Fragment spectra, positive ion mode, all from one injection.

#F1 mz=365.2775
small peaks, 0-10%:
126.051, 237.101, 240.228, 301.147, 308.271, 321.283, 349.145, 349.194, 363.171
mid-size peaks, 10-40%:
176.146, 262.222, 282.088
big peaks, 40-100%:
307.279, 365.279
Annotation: Ion formula C19H38N2NaO3+; adduct and structure open. This scan alone may not settle the call. tR 283 s.

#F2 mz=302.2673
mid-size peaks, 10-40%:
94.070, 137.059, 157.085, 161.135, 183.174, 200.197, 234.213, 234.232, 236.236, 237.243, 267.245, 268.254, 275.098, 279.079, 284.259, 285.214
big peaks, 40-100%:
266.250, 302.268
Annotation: Ion formula C17H36NO3+; adduct and structure open. This scan alone may not settle the call. tR 279 s.

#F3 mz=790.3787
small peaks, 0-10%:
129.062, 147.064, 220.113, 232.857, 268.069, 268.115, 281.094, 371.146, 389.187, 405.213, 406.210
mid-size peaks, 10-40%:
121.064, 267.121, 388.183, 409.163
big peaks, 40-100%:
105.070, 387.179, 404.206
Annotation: Ion formula probably C44H56NO12+. Another ion of the same compound would help confirm this. tR 290 s.
Peak formulas, by exact mass: m/z 409.163 C24H25O6+; m/z 405.213 C19H33O9+; m/z 404.206 C22H30NO6+; m/z 387.179 C22H27O6+; m/z 267.121 C14H19O5+; m/z 147.064 C6H11O4+; m/z 121.064 C8H9O+; m/z 105.070 C8H9+

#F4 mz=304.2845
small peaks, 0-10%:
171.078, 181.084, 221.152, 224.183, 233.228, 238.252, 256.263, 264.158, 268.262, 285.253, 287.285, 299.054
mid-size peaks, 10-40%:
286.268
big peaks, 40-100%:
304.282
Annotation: Ion formula C17H38NO3+; adduct and structure open. This scan alone may not settle the call. tR 304 s.

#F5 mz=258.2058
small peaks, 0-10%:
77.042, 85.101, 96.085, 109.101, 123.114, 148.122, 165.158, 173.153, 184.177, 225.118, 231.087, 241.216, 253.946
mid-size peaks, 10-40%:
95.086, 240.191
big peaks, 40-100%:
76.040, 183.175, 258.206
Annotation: [M+H]+ of C14H27NO3; a weak lead is N-Lauroylglycine, CCCCCCCCCCCC(=O)NCC(=O)O or something close to it. This scan alone may not settle the call. tR 329 s.
Possible structures for C14H27NO3 [M+H]+ (probability): N-Lauroylglycine, CCCCCCCCCCCC(=O)NCC(=O)O (64%); something else (36%)
Peak formulas, by exact mass: m/z 258.206 precursor; m/z 183.175 C12H23O+ loss of C2H5NO2; m/z 173.153 C10H21O2+ loss of C4H7NO; m/z 109.101 C8H13+; m/z 95.086 C7H11+; m/z 85.101 C6H13+; m/z 76.040 C2H6NO2+

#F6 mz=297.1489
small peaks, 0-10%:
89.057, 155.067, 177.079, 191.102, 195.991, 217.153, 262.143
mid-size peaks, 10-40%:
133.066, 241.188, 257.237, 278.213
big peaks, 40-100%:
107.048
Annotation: Ion C19H21O3+, likely [M+H]+ of C19H20O3; structure open. tR 271 s.
Possible structures for C19H20O3 [M+H]+ (probability): Platyphyllenone, O=C(C=CCCc1ccc(O)cc1)CCc1ccc(O)cc1 (31%); something else (69%)
Peak formulas, by exact mass: m/z 107.048 C7H7O+

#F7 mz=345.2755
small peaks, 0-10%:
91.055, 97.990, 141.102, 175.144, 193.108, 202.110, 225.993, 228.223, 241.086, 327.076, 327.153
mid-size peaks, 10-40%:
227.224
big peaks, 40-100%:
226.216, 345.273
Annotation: [M+H]+ of C18H36N2O4; a weak lead is CCCCCCCCCCCC(=O)NCCN(CCO)CC(=O)O or something close to it. Likely class: Carboxylic acids and derivatives. tR 278 s.
Possible structures for C18H36N2O4 [M+H]+ (probability): CCCCCCCCCCCC(=O)NCCN(CCO)CC(=O)O (68%); something else (32%)
Peak formulas, by exact mass: m/z 345.273 precursor; m/z 226.216 C14H28NO+

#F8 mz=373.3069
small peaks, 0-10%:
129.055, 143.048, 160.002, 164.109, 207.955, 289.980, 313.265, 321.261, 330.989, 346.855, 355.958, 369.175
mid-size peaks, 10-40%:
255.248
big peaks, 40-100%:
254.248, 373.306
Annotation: [M+H]+ of C20H40N2O4; a weak lead is CCCCCCCCCCCCCC(=O)NCCN(CCO)CC(=O)O or something close to it. This scan alone may not settle the call. tR 311 s.
Possible structures for C20H40N2O4 [M+H]+ (probability): CCCCCCCCCCCCCC(=O)NCCN(CCO)CC(=O)O (56%); something else (44%)
Peak formulas, by exact mass: m/z 373.306 precursor; m/z 254.248 C16H32NO+; m/z 143.048 C10H7O+

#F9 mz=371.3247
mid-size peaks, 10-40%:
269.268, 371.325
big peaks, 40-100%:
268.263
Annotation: Ion formula probably C21H43N2O3+. tR 319 s.
Peak formulas, by exact mass: m/z 371.325 precursor; m/z 268.263 C17H34NO+

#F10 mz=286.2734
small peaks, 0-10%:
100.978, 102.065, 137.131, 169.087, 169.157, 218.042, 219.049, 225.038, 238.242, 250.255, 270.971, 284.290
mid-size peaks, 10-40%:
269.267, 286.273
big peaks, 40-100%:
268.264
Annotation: Ion C17H36NO2+, likely [M+H]+ of C17H35NO2; structure open. This scan alone may not settle the call. tR 313 s.
Peak formulas, by exact mass: m/z 286.273 precursor; m/z 268.264 C17H34NO+ loss of H2O

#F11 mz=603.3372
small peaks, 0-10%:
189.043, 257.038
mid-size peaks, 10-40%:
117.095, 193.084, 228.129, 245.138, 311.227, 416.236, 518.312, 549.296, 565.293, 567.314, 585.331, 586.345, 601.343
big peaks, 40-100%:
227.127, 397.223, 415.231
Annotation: Ion formula probably C30H51O12+. tR 319 s.
Peak formulas, by exact mass: m/z 585.331 C30H49O11+ loss of H2O; m/z 567.314 C30H47O10+ loss of 2 H2O; m/z 415.231 C21H35O8+; m/z 397.223 C21H33O7+; m/z 245.138 C12H21O5+; m/z 227.127 C12H19O4+; m/z 193.084 C11H13O3+

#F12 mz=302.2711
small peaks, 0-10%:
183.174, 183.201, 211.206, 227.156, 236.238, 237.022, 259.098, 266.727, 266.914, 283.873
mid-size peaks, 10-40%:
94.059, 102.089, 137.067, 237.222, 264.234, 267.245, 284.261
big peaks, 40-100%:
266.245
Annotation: Ion formula C17H36NO3+; adduct and structure open. This scan alone may not settle the call. tR 280 s.

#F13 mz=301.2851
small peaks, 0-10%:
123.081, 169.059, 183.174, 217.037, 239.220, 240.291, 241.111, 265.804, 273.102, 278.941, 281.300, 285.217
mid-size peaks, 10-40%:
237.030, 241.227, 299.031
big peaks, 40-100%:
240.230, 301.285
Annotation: Ion C17H37N2O2+, likely [M+H]+ of C17H36N2O2; structure open. This scan alone may not settle the call. tR 285 s.
Possible structures for C17H36N2O2 [M+H]+ (probability): lauramidopropyl dimethylamine oxide, CCCCCCCCCCCC(=O)NCCC[N+](C)(C)[O-] (45%); something else (55%)
Peak formulas, by exact mass: m/z 301.285 precursor; m/z 241.227 C14H29N2O+ loss of C3H8O; m/z 240.230 C15H30NO+ loss of C2H7NO; m/z 183.174 C12H23O+; m/z 123.081 C8H11O+

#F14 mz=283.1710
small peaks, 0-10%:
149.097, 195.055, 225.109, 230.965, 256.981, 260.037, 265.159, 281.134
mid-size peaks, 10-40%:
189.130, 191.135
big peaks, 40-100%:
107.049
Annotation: Ion formula C19H23O2+; adduct and structure open. This scan alone may not settle the call. tR 269 s.
Peak formulas, by exact mass: m/z 265.159 C19H21O+ loss of H2O; m/z 149.097 C10H13O+; m/z 107.049 C7H7O+

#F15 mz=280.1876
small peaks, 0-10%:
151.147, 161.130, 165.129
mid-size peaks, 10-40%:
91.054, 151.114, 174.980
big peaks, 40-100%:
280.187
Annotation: Ion C14H27NNaO3+, likely [M+Na]+ of C14H27NO3; structure open. This scan alone may not settle the call. tR 328 s.
Possible structures for C14H27NO3 [M+Na]+ (probability): N-Lauroylglycine, CCCCCCCCCCCC(=O)NCC(=O)O (31%); CCCCCCCCCCC(=O)NCC(=O)OC (in silico) (3%); something else (66%)
Peak formulas, by exact mass: m/z 280.187 precursor; m/z 151.147 C11H19+; m/z 91.054 C7H7+

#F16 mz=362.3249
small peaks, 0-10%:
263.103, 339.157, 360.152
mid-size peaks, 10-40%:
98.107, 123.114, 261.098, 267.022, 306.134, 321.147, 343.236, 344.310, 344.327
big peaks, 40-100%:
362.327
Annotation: Ion formula probably C20H44NO4+. This scan alone may not settle the call. tR 324 s.

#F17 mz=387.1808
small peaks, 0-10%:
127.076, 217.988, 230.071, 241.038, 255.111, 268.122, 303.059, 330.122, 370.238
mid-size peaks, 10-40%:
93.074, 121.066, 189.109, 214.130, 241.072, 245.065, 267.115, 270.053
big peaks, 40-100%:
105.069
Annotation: Ion formula C22H27O6+; adduct and structure open. This scan alone may not settle the call. tR 288 s.

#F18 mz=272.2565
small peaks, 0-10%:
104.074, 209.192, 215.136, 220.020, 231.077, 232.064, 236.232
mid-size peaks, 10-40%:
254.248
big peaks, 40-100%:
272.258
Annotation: Ion formula C16H34NO2+; adduct and structure open. This scan alone may not settle the call. tR 297 s.
Possible structures for C16H33NO2 [M+H]+ (probability): 3-dehydrohexadecasphinganine, CCCCCCCCCCCCCC(=O)C(N)CO (11%); something else (89%)
Peak formulas, by exact mass: m/z 272.258 precursor; m/z 254.248 C16H32NO+ loss of H2O

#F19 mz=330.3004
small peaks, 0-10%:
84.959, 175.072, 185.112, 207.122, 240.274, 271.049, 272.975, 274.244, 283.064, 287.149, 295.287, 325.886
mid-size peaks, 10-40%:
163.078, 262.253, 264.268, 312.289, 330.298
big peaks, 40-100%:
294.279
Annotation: Ion formula probably C19H40NO3+. tR 310 s.
Peak formulas, by exact mass: m/z 330.298 precursor; m/z 312.289 C19H38NO2+ loss of H2O; m/z 294.279 C19H36NO+ loss of 2 H2O; m/z 264.268 C18H34N+ loss of CH6O3; m/z 262.253 C18H32N+ loss of CH8O3

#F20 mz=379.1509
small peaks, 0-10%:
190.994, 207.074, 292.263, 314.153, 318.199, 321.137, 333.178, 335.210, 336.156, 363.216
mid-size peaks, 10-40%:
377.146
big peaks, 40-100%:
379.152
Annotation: Ion formula probably C21H24NaO5+. Another ion of the same compound would help confirm this. tR 329 s.

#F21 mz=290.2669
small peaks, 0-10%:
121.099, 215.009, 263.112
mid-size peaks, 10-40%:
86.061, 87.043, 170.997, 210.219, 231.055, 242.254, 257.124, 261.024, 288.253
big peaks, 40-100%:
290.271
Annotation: Ion formula probably C16H36NO3+. This scan alone may not settle the call. tR 287 s.

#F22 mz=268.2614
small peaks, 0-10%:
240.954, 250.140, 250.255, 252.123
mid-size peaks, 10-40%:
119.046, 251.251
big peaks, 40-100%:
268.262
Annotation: Ion formula C17H34NO+; adduct and structure open. This scan alone may not settle the call. tR 313 s.

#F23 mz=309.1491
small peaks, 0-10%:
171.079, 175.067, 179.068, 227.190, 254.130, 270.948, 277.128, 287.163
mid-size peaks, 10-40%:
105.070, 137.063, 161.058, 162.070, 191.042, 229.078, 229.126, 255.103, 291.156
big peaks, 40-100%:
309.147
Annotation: Ion formula probably C20H21O3+. tR 293 s.

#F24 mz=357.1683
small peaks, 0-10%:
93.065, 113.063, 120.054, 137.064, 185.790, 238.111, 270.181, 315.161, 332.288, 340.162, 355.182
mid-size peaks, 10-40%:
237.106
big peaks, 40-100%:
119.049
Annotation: Ion formula probably C21H25O5+. This scan alone may not settle the call. tR 330 s.
Peak formulas, by exact mass: m/z 315.161 C19H23O4+ loss of C2H2O; m/z 119.049 C8H7O+

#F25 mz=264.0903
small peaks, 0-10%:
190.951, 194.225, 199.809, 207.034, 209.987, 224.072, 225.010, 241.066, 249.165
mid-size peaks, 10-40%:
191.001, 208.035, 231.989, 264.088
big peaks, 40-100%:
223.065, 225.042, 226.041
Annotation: Likely siloxane background ion. tR 296 s.

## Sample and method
Species: Homo sapiens
Instrument: maXis
Study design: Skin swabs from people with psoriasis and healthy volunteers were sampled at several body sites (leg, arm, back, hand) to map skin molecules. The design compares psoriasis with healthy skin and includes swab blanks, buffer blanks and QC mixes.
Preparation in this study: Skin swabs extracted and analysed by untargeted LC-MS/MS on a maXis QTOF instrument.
Clinical group: healthy
Material: skin swab
Study: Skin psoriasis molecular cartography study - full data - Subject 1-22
Tags: Skin, Psoriasis
